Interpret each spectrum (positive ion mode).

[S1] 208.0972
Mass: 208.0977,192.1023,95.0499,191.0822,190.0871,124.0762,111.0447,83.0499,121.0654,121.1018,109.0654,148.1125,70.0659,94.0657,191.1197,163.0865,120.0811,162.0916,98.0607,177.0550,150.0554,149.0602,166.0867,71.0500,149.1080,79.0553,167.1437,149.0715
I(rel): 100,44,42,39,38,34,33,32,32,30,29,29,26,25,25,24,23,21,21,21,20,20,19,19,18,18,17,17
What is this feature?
The ion is C11H14NO3+. Retention 241 s.
Fragment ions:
- 208.0977 C11H14NO3+ precursor
- 190.0871 C11H12NO2+ (loss of H2O)
- 177.0550 C10H9O3+ (loss of CH5N)
- 166.0867 C9H12NO2+ (loss of C2H2O)
- 162.0916 C10H12NO+ (loss of CH2O2)
- 150.0554 C8H8NO2+ (loss of C3H6O)
- 149.0602 C9H9O2+ (loss of C2H5NO)
- 124.0762 C7H10NO+ (loss of C4H4O2)
- 121.1018 C9H13+ (loss of C2HNO3)
- 121.0654 C8H9O+ (loss of C3H5NO2)
- 120.0811 C8H10N+ (loss of C3H4O3)
- 111.0447 C6H7O2+ (loss of C5H7NO)
- 109.0654 C7H9O+ (loss of C4H5NO2)
- 98.0607 C5H8NO+
- 95.0499 C6H7O+
- 94.0657 C6H8N+
- 83.0499 C5H7O+
- 79.0553 C6H7+
- 71.0500 C4H7O+
- 70.0659 C4H8N+

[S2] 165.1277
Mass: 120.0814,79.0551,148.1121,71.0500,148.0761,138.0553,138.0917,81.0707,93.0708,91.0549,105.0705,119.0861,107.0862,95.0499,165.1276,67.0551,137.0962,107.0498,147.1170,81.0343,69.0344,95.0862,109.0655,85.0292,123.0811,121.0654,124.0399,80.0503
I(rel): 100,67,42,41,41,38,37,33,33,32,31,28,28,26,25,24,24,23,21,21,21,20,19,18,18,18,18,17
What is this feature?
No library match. Formula: undetermined. Losses from the precursor: H2O to 147.1170, C2H4 to 137.0962, C2H6O to 119.0861, C4H8 to 109.0655. By mass alone: 123.0811 C8H11O+, 121.0654 C8H9O+, 120.0814 C8H10N+, 119.0861 C9H11+, 109.0655 C7H9O+, 107.0862 C8H11+, 107.0498 C7H7O+, 105.0705 C8H9+, 95.0862 C7H11+, 95.0499 C6H7O+, 93.0708 C7H9+, 91.0549 C7H7+, 81.0707 C6H9+, 81.0343 C5H5O+, 79.0551 C6H7+, 71.0500 C4H7O+. Often a marker: 120.0814 (phenylalanine immonium), 91.0549 (benzyl or tropylium); isomers are possible. Retention 243 s.

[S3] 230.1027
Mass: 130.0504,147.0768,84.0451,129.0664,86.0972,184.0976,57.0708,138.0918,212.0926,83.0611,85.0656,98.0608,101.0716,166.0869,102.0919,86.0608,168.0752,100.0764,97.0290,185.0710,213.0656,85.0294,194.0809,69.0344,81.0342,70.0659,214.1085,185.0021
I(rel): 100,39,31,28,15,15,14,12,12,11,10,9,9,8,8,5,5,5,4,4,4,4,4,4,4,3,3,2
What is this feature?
Best ion formula, uncertain: C10H16NO5+. Retention 243 s.
Fragment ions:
- 212.0926 C10H14NO4+ (loss of H2O)
- 184.0976 C9H14NO3+ (loss of CH2O2)
- 166.0869 C9H12NO2+ (loss of CH2O2 + H2O)
- 138.0918 C8H12NO+ (loss of C2H4O4)
- 130.0504 C5H8NO3+
- 102.0919 C5H12NO+
- 100.0764 C5H10NO+
- 98.0608 C5H8NO+
- 97.0290 C5H5O2+
- 86.0972 C5H12N+
- 86.0608 C4H8NO+
- 85.0656 C5H9O+
- 84.0451 C4H6NO+
- 57.0708 C4H9+

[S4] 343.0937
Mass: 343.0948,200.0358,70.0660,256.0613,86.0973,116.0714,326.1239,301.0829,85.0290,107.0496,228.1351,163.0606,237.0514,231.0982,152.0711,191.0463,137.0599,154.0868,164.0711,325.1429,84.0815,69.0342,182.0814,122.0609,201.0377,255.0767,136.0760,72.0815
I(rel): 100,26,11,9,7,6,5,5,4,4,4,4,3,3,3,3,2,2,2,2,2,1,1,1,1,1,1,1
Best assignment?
Likely formula C12H20N2O6S ([M+Na]+, ion C12H20N2NaO6S+). Class: Carboxylic acids and derivatives. Another ion of the same compound would help confirm this. Retention 244 s.
Fragment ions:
- 343.0948 C12H20N2NaO6S+ precursor
- 231.0982 C9H15N2O5+
- 200.0358 C6H11NNaO3S+
- 182.0814 C9H12NO3+
- 164.0711 C9H10NO2+
- 163.0606 C6H11O5+
- 154.0868 C8H12NO2+
- 152.0711 C8H10NO2+
- 137.0599 C8H9O2+
- 136.0760 C8H10NO+
- 122.0609 C7H8NO+
- 116.0714 C5H10NO2+
- 107.0496 C7H7O+
- 86.0973 C5H12N+
- 85.0290 C4H5O2+
- 84.0815 C5H10N+
- 72.0815 C4H10N+
- 70.0660 C4H8N+
- 69.0342 C4H5O+

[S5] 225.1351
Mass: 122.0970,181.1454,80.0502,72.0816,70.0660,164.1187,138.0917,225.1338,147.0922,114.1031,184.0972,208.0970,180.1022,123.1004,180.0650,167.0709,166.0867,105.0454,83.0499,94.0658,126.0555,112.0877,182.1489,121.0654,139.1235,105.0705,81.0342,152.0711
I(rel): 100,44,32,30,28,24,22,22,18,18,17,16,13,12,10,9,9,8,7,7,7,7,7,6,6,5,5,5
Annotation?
Best ion formula, uncertain: C10H17N4O2+. The call may need more than this one scan. Retention 244 s.
Fragment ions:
- 225.1338 C10H17N4O2+ precursor
- 184.0972 C7H12N4O2+•
- 181.1454 C9H17N4+ (loss of CO2)
- 166.0867 C9H12NO2+ (loss of CH5N3)
- 164.1187 C9H14N3+ (loss of CH3NO2)
- 152.0711 C8H10NO2+ (loss of C2H7N3)
- 147.0922 C9H11N2+ (loss of CH6N2O2)
- 139.1235 C8H15N2+ (loss of C2H2N2O2)
- 138.0917 C8H12NO+ (loss of C2H5N3O)
- 126.0555 C6H8NO2+ (loss of C4H9N3)
- 122.0970 C8H12N+
- 121.0654 C8H9O+
- 114.1031 C5H12N3+
- 112.0877 C5H10N3+
- 105.0705 C8H9+
- 105.0454 C6H5N2+
- 94.0658 C6H8N+
- 83.0499 C5H7O+
- 81.0342 C5H5O+
- 80.0502 C5H6N+
- 72.0816 C4H10N+
- 70.0660 C4H8N+

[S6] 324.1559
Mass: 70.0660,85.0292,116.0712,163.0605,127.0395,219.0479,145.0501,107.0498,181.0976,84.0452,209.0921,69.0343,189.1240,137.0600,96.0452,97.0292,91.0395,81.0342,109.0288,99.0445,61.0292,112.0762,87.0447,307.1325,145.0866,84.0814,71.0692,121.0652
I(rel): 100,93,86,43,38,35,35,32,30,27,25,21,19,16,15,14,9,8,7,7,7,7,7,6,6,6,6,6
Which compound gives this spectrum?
Likely formula C15H21N3O5 ([M+H]+, ion C15H22N3O5+). Retention 244 s.
Chance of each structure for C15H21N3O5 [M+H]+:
- 0.17 O=C1CCC(C(=O)N2CCCC2C(=O)N2CCCC2C(=O)O)N1 (in silico)
- 0.83 something else
Fragment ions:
- 189.1240 C8H17N2O3+
- 181.0976 C9H13N2O2+
- 163.0605 C6H11O5+
- 145.0866 C7H13O3+
- 145.0501 C6H9O4+
- 137.0600 C8H9O2+
- 127.0395 C6H7O3+
- 121.0652 C8H9O+
- 116.0712 C5H10NO2+
- 112.0762 C6H10NO+
- 109.0288 C6H5O2+
- 107.0498 C7H7O+
- 99.0445 C5H7O2+
- 97.0292 C5H5O2+
- 96.0452 C5H6NO+
- 91.0395 C3H7O3+
- 87.0447 C4H7O2+
- 85.0292 C4H5O2+
- 84.0814 C5H10N+
- 84.0452 C4H6NO+
- 81.0342 C5H5O+
- 70.0660 C4H8N+
- 69.0343 C4H5O+
- 61.0292 C2H5O2+

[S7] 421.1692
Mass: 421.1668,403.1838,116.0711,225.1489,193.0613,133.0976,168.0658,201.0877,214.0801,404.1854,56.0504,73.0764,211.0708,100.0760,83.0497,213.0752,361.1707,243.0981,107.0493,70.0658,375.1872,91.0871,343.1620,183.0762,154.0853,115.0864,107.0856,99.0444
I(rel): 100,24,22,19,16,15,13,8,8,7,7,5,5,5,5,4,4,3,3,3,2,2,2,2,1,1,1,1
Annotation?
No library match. Formula: undetermined. By mass alone: 133.0976 C5H13N2O2+, 116.0711 C5H10NO2+, 107.0493 C7H7O+, 100.0760 C5H10NO+, 91.0871 C3H11N2O+, 83.0497 C5H7O+, 73.0764 C3H9N2+, 70.0658 C4H8N+. Retention 244 s.

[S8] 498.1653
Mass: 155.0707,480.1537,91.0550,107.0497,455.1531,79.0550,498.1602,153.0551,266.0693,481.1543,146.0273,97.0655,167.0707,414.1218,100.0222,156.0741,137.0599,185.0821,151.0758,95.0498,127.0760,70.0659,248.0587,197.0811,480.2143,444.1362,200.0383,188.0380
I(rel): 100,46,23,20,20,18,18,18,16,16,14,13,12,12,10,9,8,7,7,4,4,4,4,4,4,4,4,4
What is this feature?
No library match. Formula: undetermined. By mass alone: 155.0707 C8H11O3+, 153.0551 C8H9O3+, 107.0497 C7H7O+, 97.0655 C6H9O+, 91.0550 C7H7+, 79.0550 C6H7+. Often a marker: 91.0550 (benzyl or tropylium); isomers are possible. Retention 245 s.

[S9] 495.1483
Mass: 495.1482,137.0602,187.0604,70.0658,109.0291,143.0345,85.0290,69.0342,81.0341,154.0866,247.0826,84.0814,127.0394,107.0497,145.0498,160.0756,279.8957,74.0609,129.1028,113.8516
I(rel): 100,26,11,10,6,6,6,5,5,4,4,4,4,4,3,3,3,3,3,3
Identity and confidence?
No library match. Formula: undetermined. By mass alone: 154.0866 C8H12NO2+, 143.0345 C6H7O4+, 129.1028 C6H13N2O+, 127.0394 C6H7O3+, 109.0291 C6H5O2+, 107.0497 C7H7O+, 85.0290 C4H5O2+, 84.0814 C5H10N+, 81.0341 C5H5O+, 74.0609 C3H8NO+, 70.0658 C4H8N+, 69.0342 C4H5O+. Often a marker: 70.0658 (proline immonium); isomers are possible. Retention 245 s.

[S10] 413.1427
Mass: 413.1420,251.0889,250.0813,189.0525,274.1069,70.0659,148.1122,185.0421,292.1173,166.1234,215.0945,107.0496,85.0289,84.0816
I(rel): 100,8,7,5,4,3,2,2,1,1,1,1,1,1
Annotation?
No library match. Formula: undetermined. By mass alone: 166.1234 C10H16NO+, 107.0496 C7H7O+, 85.0289 C4H5O2+, 84.0816 C5H10N+, 70.0659 C4H8N+. Often a marker: 70.0659 (proline immonium); isomers are possible. Retention 246 s.

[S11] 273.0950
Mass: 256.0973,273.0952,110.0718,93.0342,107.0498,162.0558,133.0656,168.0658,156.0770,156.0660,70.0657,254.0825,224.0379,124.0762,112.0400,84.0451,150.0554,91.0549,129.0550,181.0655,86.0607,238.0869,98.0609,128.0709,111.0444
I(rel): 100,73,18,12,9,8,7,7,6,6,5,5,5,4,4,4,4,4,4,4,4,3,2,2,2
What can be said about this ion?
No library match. Formula: undetermined. By mass alone: 156.0660 C7H10NO3+, 110.0718 C5H8N3+, 107.0498 C7H7O+, 93.0342 C6H5O+, 70.0657 C4H8N+. Often a marker: 110.0718 (histidine immonium); isomers are possible. Retention 246 s.

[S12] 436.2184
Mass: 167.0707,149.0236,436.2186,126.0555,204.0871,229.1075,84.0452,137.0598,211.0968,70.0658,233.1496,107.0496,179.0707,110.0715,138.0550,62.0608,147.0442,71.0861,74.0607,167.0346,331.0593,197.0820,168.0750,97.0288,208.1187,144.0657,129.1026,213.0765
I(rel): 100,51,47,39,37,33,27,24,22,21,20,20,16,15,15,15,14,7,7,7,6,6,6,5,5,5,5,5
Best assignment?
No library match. Formula: undetermined. By mass alone: 129.1026 C6H13N2O+, 126.0555 C6H8NO2+, 110.0715 C5H8N3+, 107.0496 C7H7O+, 97.0288 C5H5O2+, 84.0452 C4H6NO+, 74.0607 C3H8NO+, 71.0861 C5H11+, 70.0658 C4H8N+, 62.0608 C2H8NO+. Often a marker: 84.0452 (glutamate or glutamine fragment), 70.0658 (proline immonium); isomers are possible. Retention 246 s.

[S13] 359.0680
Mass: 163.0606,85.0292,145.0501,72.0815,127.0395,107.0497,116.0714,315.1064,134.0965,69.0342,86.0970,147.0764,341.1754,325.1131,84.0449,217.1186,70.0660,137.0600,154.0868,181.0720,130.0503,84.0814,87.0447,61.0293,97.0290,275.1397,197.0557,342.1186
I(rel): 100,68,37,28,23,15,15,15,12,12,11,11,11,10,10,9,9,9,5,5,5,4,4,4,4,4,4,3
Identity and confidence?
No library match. Tentative formulas, best first: C15H16N2NaO5S+ (score 0.17, explains 72%). By mass alone: 154.0868 C8H12NO2+, 145.0501 C6H9O4+, 127.0395 C6H7O3+, 116.0714 C5H10NO2+, 107.0497 C7H7O+, 86.0970 C5H12N+, 85.0292 C4H5O2+, 84.0449 C4H6NO+, 72.0815 C4H10N+, 69.0342 C4H5O+. Retention 246 s.

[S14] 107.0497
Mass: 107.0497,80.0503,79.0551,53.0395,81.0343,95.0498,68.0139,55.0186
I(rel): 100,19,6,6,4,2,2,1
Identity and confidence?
The ion is C7H7O+. Retention 247 s.

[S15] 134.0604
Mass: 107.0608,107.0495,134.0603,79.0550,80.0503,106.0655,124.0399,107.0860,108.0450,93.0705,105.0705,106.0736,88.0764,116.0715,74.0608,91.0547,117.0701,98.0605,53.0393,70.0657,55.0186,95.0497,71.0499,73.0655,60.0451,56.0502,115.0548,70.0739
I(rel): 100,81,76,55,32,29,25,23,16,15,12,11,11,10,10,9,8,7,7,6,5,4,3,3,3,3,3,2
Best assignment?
The ion is C8H8NO+. Retention 247 s.
Fragment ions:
- 134.0603 C8H8NO+ precursor
- 108.0450 C6H6NO+ (loss of C2H2)
- 107.0495 C7H7O+ (loss of HCN)
- 106.0655 C7H8N+ (loss of CO)
- 95.0497 C6H7O+ (loss of C2HN)
- 91.0547 C7H7+ (loss of HNCO)
- 80.0503 C5H6N+ (loss of C3H2O)
- 79.0550 C6H7+ (loss of C2HNO)
- 55.0186 C3H3O+ (loss of C5H5N)
- 53.0393 C4H5+ (loss of C4H3NO)

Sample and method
Source: Cyrtopodium glutiniferum
Instrument: Q Exactive Plus
Preparation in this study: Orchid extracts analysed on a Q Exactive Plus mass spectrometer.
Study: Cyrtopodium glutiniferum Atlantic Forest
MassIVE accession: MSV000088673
